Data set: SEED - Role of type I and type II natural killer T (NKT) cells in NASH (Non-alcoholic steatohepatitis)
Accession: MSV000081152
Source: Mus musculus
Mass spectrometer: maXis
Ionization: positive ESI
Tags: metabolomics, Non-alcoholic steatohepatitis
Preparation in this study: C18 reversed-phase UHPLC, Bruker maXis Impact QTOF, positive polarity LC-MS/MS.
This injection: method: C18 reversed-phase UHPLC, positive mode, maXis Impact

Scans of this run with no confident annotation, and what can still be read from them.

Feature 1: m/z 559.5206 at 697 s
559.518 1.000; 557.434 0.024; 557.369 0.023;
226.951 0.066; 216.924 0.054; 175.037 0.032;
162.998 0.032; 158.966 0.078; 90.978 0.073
The ion is C34H68N2NaO2+. Another ion of the same compound would help confirm this.

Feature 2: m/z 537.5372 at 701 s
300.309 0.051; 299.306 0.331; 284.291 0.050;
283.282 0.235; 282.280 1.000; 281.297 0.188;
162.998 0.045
Tentatively N-[2-(hexadecanoylamino)ethyl]hexadecanamide, CCCCCCCCCCCCCCCC(=O)NCCNC(=O)CCCCCCCCCCCCCCC or a related isomer (C34H68N2O2, [M+H]+). Likely class: Fatty Acyls.
Fragment ions: 299.306 C18H39N2O+; 282.280 C18H36NO+; 281.297 C18H37N2+
Possible structures for C34H68N2O2 [M+H]+ (probability): N-[2-(hexadecanoylamino)ethyl]hexadecanamide, CCCCCCCCCCCCCCCC(=O)NCCNC(=O)CCCCCCCCCCCCCCC: 0.68; other: 0.32

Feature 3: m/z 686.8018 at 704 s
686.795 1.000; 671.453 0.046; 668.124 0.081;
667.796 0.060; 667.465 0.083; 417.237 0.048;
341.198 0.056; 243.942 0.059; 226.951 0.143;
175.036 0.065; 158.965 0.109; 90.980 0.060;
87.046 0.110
Likely inorganic or metal-containing ion. A better scan would help confirm this.

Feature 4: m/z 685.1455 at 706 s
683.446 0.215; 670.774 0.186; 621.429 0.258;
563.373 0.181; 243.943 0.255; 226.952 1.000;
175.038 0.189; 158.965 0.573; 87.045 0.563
Likely inorganic or metal-containing ion. A better scan would help confirm this.

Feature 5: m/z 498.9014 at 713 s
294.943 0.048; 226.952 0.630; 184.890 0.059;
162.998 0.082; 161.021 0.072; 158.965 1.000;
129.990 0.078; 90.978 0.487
Likely salt cluster ion: C7H3O10F6Na6+.

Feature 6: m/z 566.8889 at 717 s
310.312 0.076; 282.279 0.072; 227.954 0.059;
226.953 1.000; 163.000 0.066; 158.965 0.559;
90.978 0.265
Likely inorganic or metal-containing ion.

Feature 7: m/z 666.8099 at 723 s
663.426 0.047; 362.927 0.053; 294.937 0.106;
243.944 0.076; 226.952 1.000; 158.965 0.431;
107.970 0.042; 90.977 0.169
Likely inorganic or metal-containing ion.

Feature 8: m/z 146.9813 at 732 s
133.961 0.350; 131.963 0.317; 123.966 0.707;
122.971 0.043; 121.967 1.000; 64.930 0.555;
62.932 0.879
Likely inorganic or metal-containing ion.

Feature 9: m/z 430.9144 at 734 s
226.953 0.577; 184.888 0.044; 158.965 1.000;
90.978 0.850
Likely inorganic or metal-containing ion.

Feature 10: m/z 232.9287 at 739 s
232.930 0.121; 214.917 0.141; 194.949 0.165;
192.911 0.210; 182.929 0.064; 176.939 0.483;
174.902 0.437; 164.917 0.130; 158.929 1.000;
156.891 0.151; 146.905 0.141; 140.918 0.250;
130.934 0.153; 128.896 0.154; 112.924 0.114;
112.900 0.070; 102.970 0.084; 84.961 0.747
Likely inorganic or metal-containing ion.

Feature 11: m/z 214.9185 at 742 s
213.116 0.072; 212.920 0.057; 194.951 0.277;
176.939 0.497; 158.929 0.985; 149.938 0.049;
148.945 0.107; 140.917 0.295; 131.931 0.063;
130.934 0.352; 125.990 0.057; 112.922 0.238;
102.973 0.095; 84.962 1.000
Likely inorganic or metal-containing ion.

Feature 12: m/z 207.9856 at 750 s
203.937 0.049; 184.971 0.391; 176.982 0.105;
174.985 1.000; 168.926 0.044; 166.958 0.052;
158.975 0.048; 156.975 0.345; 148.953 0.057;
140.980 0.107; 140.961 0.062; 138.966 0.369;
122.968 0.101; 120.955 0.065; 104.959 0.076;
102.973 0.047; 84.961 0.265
Likely inorganic or metal-containing ion.
